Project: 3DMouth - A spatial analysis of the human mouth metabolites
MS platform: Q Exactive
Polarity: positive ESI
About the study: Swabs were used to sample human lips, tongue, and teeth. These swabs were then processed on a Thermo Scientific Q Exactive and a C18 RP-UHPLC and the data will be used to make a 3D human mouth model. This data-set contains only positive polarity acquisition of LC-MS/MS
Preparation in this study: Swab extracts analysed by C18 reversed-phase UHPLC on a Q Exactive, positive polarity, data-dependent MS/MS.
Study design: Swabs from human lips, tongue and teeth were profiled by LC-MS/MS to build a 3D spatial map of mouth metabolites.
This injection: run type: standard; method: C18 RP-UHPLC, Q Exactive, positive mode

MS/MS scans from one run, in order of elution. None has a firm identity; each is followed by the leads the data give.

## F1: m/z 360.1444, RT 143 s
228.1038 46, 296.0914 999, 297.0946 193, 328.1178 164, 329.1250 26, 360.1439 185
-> Reads as metal adduct ion. Estimated probability 0.66.

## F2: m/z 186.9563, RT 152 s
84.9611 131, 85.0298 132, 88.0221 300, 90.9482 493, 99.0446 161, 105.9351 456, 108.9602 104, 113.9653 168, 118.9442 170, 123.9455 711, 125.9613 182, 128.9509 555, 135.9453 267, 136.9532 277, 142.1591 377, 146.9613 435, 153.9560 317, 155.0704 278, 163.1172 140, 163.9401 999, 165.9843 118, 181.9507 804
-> Reads as inorganic or metal-containing ion. Estimated probability 0.80.

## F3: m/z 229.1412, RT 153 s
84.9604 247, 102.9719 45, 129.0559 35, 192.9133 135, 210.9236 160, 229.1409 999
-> Reads as inorganic or metal-containing ion. Estimated probability 0.80.

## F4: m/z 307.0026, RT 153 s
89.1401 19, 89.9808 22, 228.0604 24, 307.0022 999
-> Composition C10H9ClN4NaO2S+; not identified further. Another ion of the same compound would help confirm this.

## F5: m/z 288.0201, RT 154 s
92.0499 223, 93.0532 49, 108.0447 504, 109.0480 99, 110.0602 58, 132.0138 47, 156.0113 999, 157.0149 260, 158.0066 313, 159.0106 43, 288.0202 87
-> [M+H]+ of C10H10ClN3O3S; best candidate, uncertain: Cc1onc(NS(=O)(=O)c2ccc(N)cc2)c1Cl. Estimated probability 0.67.
Peak formulas, by exact mass: 92.0499 = C6H6N+ loss of C4H5ClN2O3S | 108.0447 = C6H6NO+ loss of C4H5ClN2O2S | 110.0602 = C6H8NO+ loss of C4H3ClN2O2S | 156.0113 = C6H6NO2S+ loss of C4H5ClN2O | 288.0202 = C10H11ClN3O3S+ precursor
Possible structures for C10H10ClN3O3S [M+H]+ (probability): Cc1onc(NS(=O)(=O)c2ccc(N)cc2)c1Cl (67%) | other (33%)

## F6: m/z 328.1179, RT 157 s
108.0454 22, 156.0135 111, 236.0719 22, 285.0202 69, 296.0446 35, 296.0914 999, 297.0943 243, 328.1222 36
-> Likely formula C18H17NO5 ([M+H]+, ion C18H18NO5+). Estimated probability 0.70.
Peak formulas, by exact mass: 296.0914 = C17H14NO4+ loss of CH4O | 328.1222 = C18H18NO5+ precursor

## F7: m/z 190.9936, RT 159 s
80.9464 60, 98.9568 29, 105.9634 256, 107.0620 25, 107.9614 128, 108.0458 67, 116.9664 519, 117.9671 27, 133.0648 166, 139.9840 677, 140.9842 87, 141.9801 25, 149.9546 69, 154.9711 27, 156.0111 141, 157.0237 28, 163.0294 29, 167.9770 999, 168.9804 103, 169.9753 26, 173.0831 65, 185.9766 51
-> Reads as inorganic or metal-containing ion. Estimated probability 0.80.

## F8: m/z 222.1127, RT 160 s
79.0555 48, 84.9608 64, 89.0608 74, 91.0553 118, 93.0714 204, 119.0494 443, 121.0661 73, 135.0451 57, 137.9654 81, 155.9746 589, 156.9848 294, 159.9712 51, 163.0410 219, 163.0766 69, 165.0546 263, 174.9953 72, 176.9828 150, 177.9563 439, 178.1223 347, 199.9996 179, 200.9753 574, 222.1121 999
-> Composition C12H16NO3+; not identified further.
